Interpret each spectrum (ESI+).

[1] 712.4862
dominant (>50%): [575.506 [C37H67O4+]]
major (20-50%): [164.006 / 288.194 [C18H26NO2+] / 549.486 [C35H65O4+] / 571.474 [C37H63O4+] / 237.221 [C16H29O+] / 265.253 [C18H33O+] / 153.157]
minor (5-20%): [712.485 [C39H71NO8P+ (precursor)] / 669.442 [C37H66O8P+] / 280.272 / 576.494 / 219.204 / 165.922 / 575.569 / 242.276 / 120.962 / 287.135]
Result: A weak lead: PE 34:4, C39H70NO8P, [M+H]+. A better scan would help confirm this. Observed at 10.4 min.

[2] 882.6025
dominant (>50%): [603.530 [C39H71O4+] / 605.547 [C39H73O4+]]
major (20-50%): [606.550 / 604.530 [C38H70NO4+]]
minor (5-20%): [184.072 / 287.725 / 95.084 [C7H11+] / 297.965 / 286.260 / 366.251 / 109.096 / 178.155 / 395.886 / 164.002 / 167.146 / 473.860 / 690.882 / 288.829]
Result: Ion formula probably C45H89NO13P+. Another ion of the same compound would help confirm this. Observed at 13.3 min.

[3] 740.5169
dominant (>50%): [603.532 [C39H71O4+]]
major (20-50%): [164.006 / 184.069 / 599.498 [C39H67O4+] / 600.499 [C38H66NO4+] / 670.607 / 577.513 / 740.506]
minor (5-20%): [604.536 / 337.273 [C21H37O3+] / 603.605 / 89.072 / 182.146 / 599.118 / 697.475 [C39H70O8P+] / 738.516 / 698.484 / 291.215 [C15H31O5+]]
Result: Ion formula probably C41H75NO8P+. A better scan would help confirm this. Observed at 10.2 min.

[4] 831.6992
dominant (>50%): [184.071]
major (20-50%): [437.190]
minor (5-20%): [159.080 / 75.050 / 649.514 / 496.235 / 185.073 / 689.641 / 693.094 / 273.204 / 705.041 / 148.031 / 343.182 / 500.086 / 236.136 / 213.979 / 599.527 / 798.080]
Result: Ion formula probably C47H96N2O7P+. A better scan would help confirm this. Observed at 6.3 min.

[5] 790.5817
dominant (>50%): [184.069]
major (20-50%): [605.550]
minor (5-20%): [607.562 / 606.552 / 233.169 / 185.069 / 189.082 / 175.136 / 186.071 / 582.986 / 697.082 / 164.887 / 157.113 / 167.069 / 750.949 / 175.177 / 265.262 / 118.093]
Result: Ion formula probably C46H81NO7P+. A better scan would help confirm this. Observed at 6.4 min.

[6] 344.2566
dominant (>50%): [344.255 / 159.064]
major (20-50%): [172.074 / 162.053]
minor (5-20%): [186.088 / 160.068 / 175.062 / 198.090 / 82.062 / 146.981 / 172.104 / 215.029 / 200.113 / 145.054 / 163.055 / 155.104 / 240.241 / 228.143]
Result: Ion formula probably C22H34NO2+. Observed at 7.8 min.

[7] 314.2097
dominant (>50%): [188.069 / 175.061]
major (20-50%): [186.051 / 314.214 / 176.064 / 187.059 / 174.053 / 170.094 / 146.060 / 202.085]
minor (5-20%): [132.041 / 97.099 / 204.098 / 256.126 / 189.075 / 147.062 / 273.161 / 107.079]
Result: C20H28NO2+; most likely C20H27NO2 as [M+H]+. No structure assigned. Much of the strong signal is not assigned to this ion. Observed at 8.9 min.

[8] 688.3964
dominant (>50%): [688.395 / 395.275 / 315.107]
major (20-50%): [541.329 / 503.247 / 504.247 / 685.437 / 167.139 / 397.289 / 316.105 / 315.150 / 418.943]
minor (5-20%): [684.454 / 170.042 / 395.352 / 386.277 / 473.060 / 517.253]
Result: No formula scored well. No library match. Observed at 7.2 min.

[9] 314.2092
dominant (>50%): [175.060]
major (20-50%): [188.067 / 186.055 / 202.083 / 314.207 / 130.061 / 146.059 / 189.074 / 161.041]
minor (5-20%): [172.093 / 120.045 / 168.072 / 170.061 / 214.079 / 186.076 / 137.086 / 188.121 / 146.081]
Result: Ion formula probably C20H28NO2+. A better scan would help confirm this. Much of the strong signal is not assigned to this ion. Observed at 7.8 min.

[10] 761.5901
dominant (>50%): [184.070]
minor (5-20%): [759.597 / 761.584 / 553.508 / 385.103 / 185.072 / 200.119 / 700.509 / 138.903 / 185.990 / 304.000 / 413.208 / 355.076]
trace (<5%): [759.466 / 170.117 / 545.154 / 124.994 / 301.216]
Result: Ion formula probably C42H83NO8P+. The selected precursor is its M+1 isotope peak. Observed at 12.2 min.

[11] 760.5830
dominant (>50%): [184.072]
minor (5-20%): [760.577 [C42H83NO8P+ (precursor)] / 185.074 / 758.614 / 574.494 [C33H69NO4P+] / 757.603 / 86.094]
trace (<5%): [175.130 / 631.492 / 125.032 / 377.190]
Result: Likely the lipid PC 34:1 (C42H82NO8P, [M+H]+). Observed at 11.9 min.

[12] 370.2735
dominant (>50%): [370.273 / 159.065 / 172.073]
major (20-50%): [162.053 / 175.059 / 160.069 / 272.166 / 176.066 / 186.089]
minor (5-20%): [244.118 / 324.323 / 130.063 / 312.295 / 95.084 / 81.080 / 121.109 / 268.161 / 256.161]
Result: The ion is C24H36NO2+. A better scan would help confirm this. Much of the strong signal is not assigned to this ion. Observed at 8.0 min.

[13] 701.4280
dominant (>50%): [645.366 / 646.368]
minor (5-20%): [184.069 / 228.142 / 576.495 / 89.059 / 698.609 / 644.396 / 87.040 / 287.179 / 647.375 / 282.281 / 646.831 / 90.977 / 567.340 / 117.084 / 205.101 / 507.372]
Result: Precursor loses C4H8 to 645.366. Fragments with one fitting formula: 89.059 C4H9O2+. No formula scored well. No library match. Observed at 12.0 min.

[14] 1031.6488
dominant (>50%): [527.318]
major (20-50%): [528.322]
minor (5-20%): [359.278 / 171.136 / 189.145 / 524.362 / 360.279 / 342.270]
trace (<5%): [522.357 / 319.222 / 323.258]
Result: Ion formula probably C52H96NaO18+. Much of the strong signal is not assigned to this ion. Observed at 7.4 min.

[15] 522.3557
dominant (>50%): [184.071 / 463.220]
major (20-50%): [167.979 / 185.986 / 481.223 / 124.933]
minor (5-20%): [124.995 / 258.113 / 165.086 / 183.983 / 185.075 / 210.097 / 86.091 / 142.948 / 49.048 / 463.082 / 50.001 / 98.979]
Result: Ion formula probably C26H53NO7P+. Much of the strong signal is not assigned to this ion. Observed at 6.8 min.

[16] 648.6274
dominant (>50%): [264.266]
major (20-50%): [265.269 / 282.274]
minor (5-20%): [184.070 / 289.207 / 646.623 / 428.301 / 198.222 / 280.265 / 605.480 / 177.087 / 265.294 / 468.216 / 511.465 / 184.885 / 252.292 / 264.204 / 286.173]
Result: Likely the lipid Cer 42:2;O2 (C42H81NO3, [M+H]+). Much of the strong signal is not assigned to this ion. Observed at 9.4 min.

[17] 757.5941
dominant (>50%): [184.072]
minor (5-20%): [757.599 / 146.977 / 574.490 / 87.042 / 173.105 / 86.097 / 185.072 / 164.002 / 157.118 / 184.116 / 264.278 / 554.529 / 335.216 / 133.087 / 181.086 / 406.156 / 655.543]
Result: Fragments with one fitting formula: 87.042 C4H7O2+, 86.097 C5H12N+. No formula scored well. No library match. Observed at 12.1 min.

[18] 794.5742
dominant (>50%): [184.071]
major (20-50%): [606.560]
minor (5-20%): [653.550 [C43H73O4+] / 607.560 / 117.089 / 191.997 / 605.553 [C39H73O4+] / 655.566 [C43H75O4+] / 140.061 / 112.122 / 265.259 / 374.761 / 599.494 / 209.090 / 249.261 / 352.280 / 185.080 [C9H13O4+] / 186.077]
Result: Ion formula probably C45H81NO8P+. A better scan would help confirm this. Observed at 9.8 min.

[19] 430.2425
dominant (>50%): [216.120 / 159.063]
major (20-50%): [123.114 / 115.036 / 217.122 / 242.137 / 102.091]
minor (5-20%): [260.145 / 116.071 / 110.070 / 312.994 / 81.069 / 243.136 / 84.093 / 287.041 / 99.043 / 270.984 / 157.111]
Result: Ion formula probably C21H36NO8+. A better scan would help confirm this. Much of the strong signal is not assigned to this ion. Observed at 3.8 min.

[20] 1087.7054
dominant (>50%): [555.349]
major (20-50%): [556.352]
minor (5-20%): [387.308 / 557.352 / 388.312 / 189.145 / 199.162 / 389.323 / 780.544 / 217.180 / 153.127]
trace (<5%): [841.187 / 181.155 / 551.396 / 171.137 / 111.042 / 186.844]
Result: Ion formula probably C56H104NaO18+. A better scan would help confirm this. Much of the strong signal is not assigned to this ion. Observed at 8.1 min.

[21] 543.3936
dominant (>50%): [272.200 [C18H26NO+]]
major (20-50%): [270.183 [C18H24NO+] / 273.201 / 288.197 [C18H26NO2+]]
minor (5-20%): [271.186 / 86.096 [C5H12N+] / 288.275 / 272.259 [C16H34NO2+] / 188.021 / 270.228 / 409.014 / 116.044 / 216.069 / 96.114 / 245.091 / 151.114 / 271.997 / 274.212]
Result: Ion formula probably C36H51N2O2+. A better scan would help confirm this. Observed at 6.3 min.

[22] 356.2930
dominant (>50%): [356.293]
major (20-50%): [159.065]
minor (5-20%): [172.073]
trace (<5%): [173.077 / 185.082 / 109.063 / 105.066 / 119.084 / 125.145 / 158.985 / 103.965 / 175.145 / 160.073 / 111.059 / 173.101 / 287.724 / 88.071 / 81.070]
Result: Ion formula probably C24H38NO+. Observed at 8.7 min.

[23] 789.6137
dominant (>50%): [184.072]
minor (5-20%): [345.148 / 143.136 / 98.020 / 124.936 / 107.077 / 167.985 / 266.253 / 52.919 / 787.638 / 789.617 [C43H86N2O8P+ (precursor)] / 231.198 / 427.445 / 195.141 / 504.234 / 269.132 / 291.212 [C22H27+] / 348.320]
Result: C43H86N2O8P+; most likely C43H82NO8P as [M+NH4]+. No structure assigned. Observed at 11.6 min.

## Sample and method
Study organism: Homo sapiens
MS platform: maXis
Preparation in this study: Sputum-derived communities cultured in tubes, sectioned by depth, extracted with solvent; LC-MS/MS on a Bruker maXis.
Material: sputum culture section
Title: 3D WinCF Tubes
Accession: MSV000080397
